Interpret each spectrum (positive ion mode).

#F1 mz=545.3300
55.0548 24.5 = C4H7+
57.0704 50.6 = C4H9+
67.0546 27.0 = C5H7+
69.0703 27.5 = C5H9+
71.0859 17.7 = C5H11+
79.0546 20.8 = C6H7+
81.0701 42.9 = C6H9+
83.0858 70.3 = C6H11+
89.0598 83.7 = C4H9O2+
90.0632 23.8
93.0700 28.4 = C7H9+
95.0856 48.8 = C7H11+
97.1013 64.0 = C7H13+
107.0857 36.8 = C8H11+
109.1013 46.1 = C8H13+
111.0807 42.1 = C7H11O+
119.0856 20.7 = C9H11+
121.1014 25.8
123.0806 31.1
125.0962 100.0
127.1118 35.3 = C8H15O+
133.0860 48.7
134.0891 20.4
135.1168 18.5 = C10H15+
139.0758 17.6 = C8H11O2+
157.0860 21.9 = C8H13O3+
175.0971 47.0 = C8H15O4+
189.1122 61.7 = C9H17O4+
201.1478 19.3 = C11H21O3+
213.1124 64.6 = C11H17O4+
227.1281 99.4 = C12H19O4+
245.1378 18.9 = C12H21O5+
357.2273 25.7 = C19H33O6+
371.2441 40.4 = C20H35O6+
383.2071 32.8 = C20H31O7+
401.2167 35.0 = C20H33O8+
Tentative composition C28H49O10+. Retention time: 5.3 min.

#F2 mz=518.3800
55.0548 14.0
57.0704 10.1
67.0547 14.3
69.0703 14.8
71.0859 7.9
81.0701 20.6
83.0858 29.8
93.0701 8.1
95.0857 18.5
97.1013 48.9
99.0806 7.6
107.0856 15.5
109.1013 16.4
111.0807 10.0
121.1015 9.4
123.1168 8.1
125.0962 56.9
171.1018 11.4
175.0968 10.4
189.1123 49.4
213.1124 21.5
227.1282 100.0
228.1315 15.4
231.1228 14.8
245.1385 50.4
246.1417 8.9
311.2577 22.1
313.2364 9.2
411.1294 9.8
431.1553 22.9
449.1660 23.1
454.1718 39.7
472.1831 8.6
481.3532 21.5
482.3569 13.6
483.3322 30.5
Low-mass fragments fit 123.1168 C9H15+, 111.0807 C7H11O+, 109.1013 C8H13+, 107.0856 C8H11+, 97.1013 C7H13+, 95.0857 C7H11+, 93.0701 C7H9+, 83.0858 C6H11+, 81.0701 C6H9+, 71.0859 C5H11+, 69.0703 C5H9+, 67.0547 C5H7+, 57.0704 C4H9+, 55.0548 C4H7+. No confident formula. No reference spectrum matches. Retention time: 5.3 min.

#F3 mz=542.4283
57.0704 5.8 = C4H9+
71.0859 4.1 = C5H11+
81.0700 3.1
83.0858 2.8
85.1013 3.2
87.0443 4.5 = C4H7O2+
89.0599 100.0 = C4H9O2+
93.0700 2.6
95.0856 4.0 = C7H11+
97.1013 4.8 = C7H13+
107.0705 2.6
107.0856 3.9
109.1013 3.3
121.1012 2.3
125.0962 6.3
127.1120 2.5
133.0860 63.9
177.1123 19.0 = C8H17O4+
189.1123 3.2
193.1225 2.5
221.1377 2.4
227.1275 2.3
283.1756 2.8
327.2010 3.6
371.2280 22.5 = C16H35O9+
447.3481 2.6
[M+NH4]+ of C27H56O9; a weak lead is CCCCCCCCCCCOCCOCCOCCOCCOCCOCCOCCOCCO or something close to it. Retention time: 5.3 min.
Chance of each structure for C27H56O9 [M+NH4]+: CCCCCCCCCCCOCCOCCOCCOCCOCCOCCOCCOCCO, p=42%; none of these, p=58%

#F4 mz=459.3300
57.0704 4.2 = C4H9+
67.0546 3.2 = C5H7+
69.0703 7.3 = C5H9+
71.0859 4.2 = C5H11+
81.0701 10.4 = C6H9+
83.0857 6.2 = C6H11+
93.0700 4.9 = C7H9+
95.0494 3.2 = C6H7O+
95.0856 12.7 = C7H11+
97.0650 3.6 = C6H9O+
97.1013 4.2 = C7H13+
105.0700 2.8 = C8H9+
107.0856 7.6 = C8H11+
109.0649 3.0 = C7H9O+
109.1013 11.2 = C8H13+
111.0805 3.0 = C7H11O+
111.1169 2.9 = C8H15+
119.0856 4.3 = C9H11+
121.1013 6.3
123.1170 5.0 = C9H15+
125.0598 2.9 = C7H9O2+
125.0963 3.2
133.1012 5.3
135.1168 5.8 = C10H15+
137.1326 3.5 = C10H17+
145.1014 3.3 = C11H13+
147.1169 3.8 = C11H15+
149.1327 4.4 = C11H17+
159.1170 2.9 = C12H15+
161.1327 3.2 = C12H17+
173.1326 2.8 = C13H17+
175.1479 3.0 = C13H19+
177.1640 3.3 = C13H21+
423.3282 5.2
441.3391 10.8
459.3306 100.0 = C23H48NaO7+ (precursor)
Tentative composition C23H48NaO7+. Another ion of the same compound would help confirm this. Retention time: 5.3 min.

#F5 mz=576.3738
55.0548 8.3 = C4H7+
57.0705 21.8 = C4H9+
67.0547 10.5 = C5H7+
69.0339 3.0
69.0702 3.7
79.0546 4.6 = C6H7+
81.0701 8.6 = C6H9+
83.0858 13.1 = C6H11+
93.0700 4.8 = C7H9+
95.0857 6.0 = C7H11+
97.1013 40.8 = C7H13+
107.0856 12.2 = C8H11+
109.1013 10.2 = C8H13+
111.0804 3.0
125.0962 61.5
126.0995 3.2
127.1119 14.9 = C8H15O+
135.0806 6.2 = C9H11O+
143.1068 4.1 = C8H15O2+
153.0912 9.6 = C9H13O2+
171.1017 14.7 = C9H15O3+
189.1124 58.6 = C9H17O4+
190.1162 3.2
201.1483 4.5 = C11H21O3+
227.1282 100.0 = C12H19O4+
228.1318 7.0
245.1384 10.3 = C12H21O5+
353.2343 2.6
370.2308 3.2
371.2432 58.8 = C20H35O6+
372.2460 4.0
397.2227 31.9
398.2280 3.1
415.2331 26.2 = C21H35O8+
447.3446 2.7
541.3364 18.3 = C29H49O9+
Tentative composition C29H54NO10+. Retention time: 5.3 min.

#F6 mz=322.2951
57.0704 3.8
71.0859 2.9
85.1014 2.3
89.0599 85.9
107.0704 5.4 = C4H11O3+
133.0861 12.9
151.0968 100.0 = C6H15O4+
152.1003 2.1
Likely 2-[2-(2-undecoxyethoxy)ethoxy]ethanol, CCCCCCCCCCCOCCOCCOCCO or a close isomer (C17H36O4, [M+NH4]+). Likely class: Organooxygen compounds. Retention time: 5.3 min.
Chance of each structure for C17H36O4 [M+NH4]+: 2-[2-(2-undecoxyethoxy)ethoxy]ethanol, CCCCCCCCCCCOCCOCCOCCO, p=71%; none of these, p=29%

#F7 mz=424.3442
55.0548 6.9 = C4H7+
57.0705 12.4 = C4H9+
60.0813 16.1 = C3H10N+
67.0547 7.0 = C5H7+
69.0703 18.6 = C5H9+
71.0859 12.1 = C5H11+
73.0288 3.9
81.0701 15.7 = C6H9+
83.0858 11.3 = C6H11+
85.0286 100.0 = C4H5O2+
85.1014 9.5 = C6H13+
87.0443 4.6 = C4H7O2+
89.0599 14.5
93.0700 6.7 = C7H9+
95.0857 15.3 = C7H11+
97.0650 9.7 = C6H9O+
97.1013 8.0 = C7H13+
103.0391 13.5 = C4H7O3+
103.0755 6.2 = C5H11O2+
105.0701 3.5
107.0857 6.9 = C8H11+
109.1013 12.8 = C8H13+
119.0856 4.4 = C9H11+
121.1013 8.1
123.1169 5.2 = C9H15+
125.0598 6.5 = C7H9O2+
133.0860 9.1
133.1011 5.9
135.1170 6.5 = C10H15+
143.0704 3.9
144.1021 4.0 = C7H14NO2+
147.1171 5.0 = C11H15+
149.1329 4.2 = C11H17+
161.1329 4.4 = C12H17+
263.2367 4.8 = C18H31O+
424.3434 52.1 = C25H46NO4+ (precursor)
Tentative composition C25H46NO4+. A better scan would help confirm this. Retention time: 5.3 min.

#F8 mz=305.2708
57.0705 10.3 = C4H9+
67.0548 2.8
69.0704 3.4
71.0859 8.7 = C5H11+
79.0546 3.3
81.0701 5.4 = C6H9+
83.0859 2.4
85.1014 5.8 = C6H13+
89.0599 100.0
91.0544 6.5 = C7H7+
93.0700 9.0 = C7H9+
95.0856 7.3 = C7H11+
97.1014 2.2
105.0701 2.4
107.0705 6.6 = C4H11O3+
107.0857 6.8 = C8H11+
109.1013 3.6
119.0857 2.9
121.1014 6.9
133.0861 12.0
135.1170 4.0 = C10H15+
149.1326 2.0
151.0968 44.6 = C6H15O4+
161.1329 2.3
163.1483 2.3
191.1797 2.3
287.2369 2.2
288.1953 2.7
[M+H]+ of C17H36O4; a weak lead is 2-[2-(2-undecoxyethoxy)ethoxy]ethanol, CCCCCCCCCCCOCCOCCOCCO or something close to it. Retention time: 5.3 min.
Chance of each structure for C17H36O4 [M+H]+: 2-[2-(2-undecoxyethoxy)ethoxy]ethanol, CCCCCCCCCCCOCCOCCOCCO, p=61%; none of these, p=39%

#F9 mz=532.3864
55.0548 8.0 = C4H7+
57.0704 11.4 = C4H9+
67.0547 9.9 = C5H7+
69.0703 12.2 = C5H9+
71.0859 5.9 = C5H11+
81.0702 19.8 = C6H9+
83.0858 20.8 = C6H11+
85.1014 5.0 = C6H13+
93.0701 6.0 = C7H9+
95.0857 17.6 = C7H11+
97.1014 37.1 = C7H13+
99.0806 6.6 = C6H11O+
107.0856 11.5 = C8H11+
109.1014 14.5 = C8H13+
111.0807 5.0 = C7H11O+
111.1171 5.5 = C8H15+
113.0962 5.8 = C7H13O+
121.1013 8.9
123.0805 4.8
123.1168 7.7 = C9H15+
125.0963 45.0
127.1117 5.6 = C8H15O+
133.1013 8.5
135.0806 5.9 = C9H11O+
135.1169 6.7 = C10H15+
171.1019 7.6 = C9H15O3+
189.1124 41.5 = C9H17O4+
189.1638 6.2 = C14H21+
217.1955 7.7 = C16H25+
227.1282 100.0 = C12H19O4+
228.1321 5.2
245.1385 59.0 = C12H21O5+
271.2267 24.3 = C16H31O3+
327.2531 29.1 = C19H35O4+
447.3477 4.8
497.3485 44.0 = C28H49O7+
Tentative composition C28H54NO8+. Retention time: 5.4 min.

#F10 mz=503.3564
55.0548 3.3 = C4H7+
57.0705 5.5 = C4H9+
67.0547 4.9 = C5H7+
69.0703 6.1 = C5H9+
71.0860 5.2 = C5H11+
81.0702 9.9 = C6H9+
83.0858 6.9 = C6H11+
89.0598 4.5 = C4H9O2+
93.0700 5.3 = C7H9+
95.0857 12.9 = C7H11+
97.0648 2.9 = C6H9O+
97.1013 7.0 = C7H13+
99.0806 3.4 = C6H11O+
107.0856 6.5 = C8H11+
109.1013 8.3 = C8H13+
111.0805 4.3 = C7H11O+
119.0862 3.1 = C9H11+
121.0649 3.5 = C8H9O+
121.1012 6.3
123.0802 2.7
123.1171 4.1 = C9H15+
125.0963 5.0
133.1012 5.0
135.1169 4.2 = C10H15+
137.1328 2.8 = C10H17+
147.1170 3.3 = C11H15+
149.1324 3.0 = C11H17+
163.1117 2.7 = C11H15O+
165.0907 2.9 = C10H13O2+
213.1117 3.8 = C11H17O4+
217.1427 3.3 = C11H21O4+
231.1224 4.6 = C11H19O5+
264.2686 4.2
461.2631 3.9
467.3255 3.3
503.3564 100.0 = C25H52NaO8+ (precursor)
Ion C25H52NaO8+, likely [M+Na]+ of C25H52O8; structure open. Another ion of the same compound would help confirm this. Retention time: 5.4 min.

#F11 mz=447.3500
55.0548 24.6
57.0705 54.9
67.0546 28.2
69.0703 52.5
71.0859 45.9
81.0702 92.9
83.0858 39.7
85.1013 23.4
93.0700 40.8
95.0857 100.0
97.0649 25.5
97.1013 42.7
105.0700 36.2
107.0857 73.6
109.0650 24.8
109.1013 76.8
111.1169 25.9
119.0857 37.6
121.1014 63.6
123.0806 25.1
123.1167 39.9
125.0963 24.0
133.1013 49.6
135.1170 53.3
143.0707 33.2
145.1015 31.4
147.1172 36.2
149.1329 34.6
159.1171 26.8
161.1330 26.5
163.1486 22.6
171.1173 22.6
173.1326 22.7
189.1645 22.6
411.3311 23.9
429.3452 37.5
Mass differences fit 2 H2O to 411.3311. Low-mass fragments fit 173.1326 C13H17+, 171.1173 C13H15+, 163.1486 C12H19+, 161.1330 C12H17+, 159.1171 C12H15+, 149.1329 C11H17+, 147.1172 C11H15+, 145.1015 C11H13+, 143.0707 C7H11O3+, 135.1170 C10H15+, 123.1167 C9H15+, 119.0857 C9H11+, 111.1169 C8H15+, 109.1013 C8H13+, 107.0857 C8H11+, 105.0700 C8H9+, 97.1013 C7H13+, 95.0857 C7H11+, 93.0700 C7H9+, 85.1013 C6H13+, 83.0858 C6H11+, 81.0702 C6H9+, 71.0859 C5H11+, 69.0703 C5H9+, 67.0546 C5H7+, 57.0705 C4H9+, 55.0548 C4H7+. Formula candidates: C25H51O4S+, score 0.32. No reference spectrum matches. Retention time: 5.4 min.

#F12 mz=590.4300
57.0705 29.0 = C4H9+
67.0546 8.9 = C5H7+
69.0703 9.8 = C5H9+
71.0860 38.6 = C5H11+
81.0702 15.4 = C6H9+
83.0858 12.1 = C6H11+
85.1014 22.9 = C6H13+
87.0443 11.9 = C4H7O2+
89.0599 100.0
93.0700 12.3 = C7H9+
95.0857 12.0 = C7H11+
97.1014 20.5 = C7H13+
107.0857 11.6 = C8H11+
109.1014 11.2 = C8H13+
121.0649 26.8 = C8H9O+
121.1013 14.8
125.0962 25.8
133.0861 62.2
135.1170 8.6 = C10H15+
139.1118 13.5 = C9H15O+
147.0805 11.5 = C10H11O+
165.0913 19.5 = C10H13O2+
177.1127 15.4
189.1123 23.6 = C9H17O4+
203.1282 13.1 = C10H19O4+
227.1282 36.2 = C12H19O4+
241.1433 18.7 = C13H21O4+
242.2845 20.5 = C16H36N+
247.2060 18.4 = C17H27O+
291.2318 28.9 = C19H31O2+
371.2430 11.7 = C20H35O6+
385.2593 18.8 = C21H37O6+
411.2380 13.9
429.2491 9.8
447.3478 9.7 = C28H47O4+
555.3523 11.0
Tentative composition C31H60NO9+. Retention time: 5.4 min.

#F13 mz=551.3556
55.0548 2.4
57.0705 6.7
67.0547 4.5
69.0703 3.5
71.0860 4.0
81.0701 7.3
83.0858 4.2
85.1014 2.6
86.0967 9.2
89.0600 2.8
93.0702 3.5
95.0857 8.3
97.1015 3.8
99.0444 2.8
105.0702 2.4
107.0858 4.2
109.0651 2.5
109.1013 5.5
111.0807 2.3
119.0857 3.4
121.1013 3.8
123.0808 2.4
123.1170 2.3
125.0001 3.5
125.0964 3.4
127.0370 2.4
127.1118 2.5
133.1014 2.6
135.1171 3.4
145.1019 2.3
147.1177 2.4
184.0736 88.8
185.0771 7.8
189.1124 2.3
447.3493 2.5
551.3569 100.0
Low-mass fragments fit 109.1013 C8H13+, 95.0857 C7H11+, 86.0967 C5H12N+, 81.0701 C6H9+, 67.0547 C5H7+, 57.0705 C4H9+. No confident formula. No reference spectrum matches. Retention time: 5.4 min.

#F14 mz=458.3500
57.0705 27.8 = C4H9+
67.0548 8.2 = C5H7+
69.0703 14.5 = C5H9+
71.0859 60.5 = C5H11+
81.0701 19.9 = C6H9+
83.0858 13.2 = C6H11+
85.1014 34.6 = C6H13+
89.0599 100.0
93.0700 17.4 = C7H9+
95.0493 6.6 = C6H7O+
95.0857 25.8 = C7H11+
97.0649 8.2 = C6H9O+
97.1014 9.6 = C7H13+
107.0856 13.8 = C8H11+
109.1014 18.0 = C8H13+
119.0857 8.8 = C9H11+
121.0649 83.3 = C8H9O+
121.1012 15.7
123.1170 10.1 = C9H15+
125.0598 6.4 = C7H9O2+
133.0861 68.5
133.1009 13.6
135.1169 11.6 = C10H15+
147.0806 11.2 = C10H11O+
147.1168 6.8 = C11H15+
149.1326 10.5 = C11H17+
161.1327 6.7 = C12H17+
165.0913 53.2 = C10H13O2+
177.1123 11.2
209.1172 19.9 = C12H17O3+
247.2059 17.6 = C17H27O+
285.1849 6.5
291.2318 17.0
315.1803 84.7 = C16H27O6+
441.3255 18.6
447.3477 8.3
[M+NH4]+ of C25H44O6; a weak lead is CCCCCCCCCc1ccc(OCCOCCOCCOCCOCCO)cc1 or something close to it. Retention time: 5.4 min.
Chance of each structure for C25H44O6 [M+NH4]+: CCCCCCC(C)(C)c1ccc(OCCOCCOCCOCCOCCO)cc1, p=15%; CCCCCCCCCc1ccc(OCCOCCOCCOCCOCCO)cc1, p=12%; none of these, p=73%

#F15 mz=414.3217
57.0705 28.1 = C4H9+
67.0547 5.2 = C5H7+
69.0703 8.8 = C5H9+
71.0860 59.1 = C5H11+
81.0702 12.4 = C6H9+
83.0858 7.1 = C6H11+
85.0287 6.5 = C4H5O2+
85.1014 36.0 = C6H13+
89.0599 68.8
93.0701 13.6 = C7H9+
95.0857 13.7 = C7H11+
97.1013 6.9 = C7H13+
107.0856 7.2 = C8H11+
109.1013 10.7 = C8H13+
119.0857 11.8 = C9H11+
121.0650 79.2 = C8H9O+
121.1012 7.3
123.1171 5.1 = C9H15+
125.0962 4.5
133.0861 31.6
133.1010 5.3
135.0805 5.2 = C9H11O+
135.1169 6.5 = C10H15+
147.0807 8.5 = C10H11O+
147.1171 5.0 = C11H15+
149.1327 3.9
161.1325 3.7
165.0913 51.5 = C10H13O2+
177.1126 8.1
183.1021 6.4 = C10H15O3+
209.1176 14.0 = C12H17O3+
247.2061 6.0
271.1541 100.0 = C14H23O5+
272.1574 7.7
291.2314 5.9
397.3012 6.0
[M+NH4]+ of C23H40O5; a weak lead is nonoxynol 4, CCCCCCCCCc1ccc(OCCOCCOCCOCCO)cc1 or something close to it. Retention time: 5.4 min.
Chance of each structure for C23H40O5 [M+NH4]+: CCCCCCC(C)(C)c1ccc(OCCOCCOCCOCCO)cc1, p=30%; nonoxynol 4, CCCCCCCCCc1ccc(OCCOCCOCCOCCO)cc1, p=19%; none of these, p=51%

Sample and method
Organism: Homo sapiens
MS platform: Q Exactive
Study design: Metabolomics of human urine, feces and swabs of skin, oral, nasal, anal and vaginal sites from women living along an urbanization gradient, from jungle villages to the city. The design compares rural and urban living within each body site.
This injection: method: C18 positive ESI, Q Exactive; clinical group: healthy; material: vagina; extract: ethanol-water (9:1)
Dataset: Amerindians UrbanizationGradient
Keywords: feces, urine, skin, urban
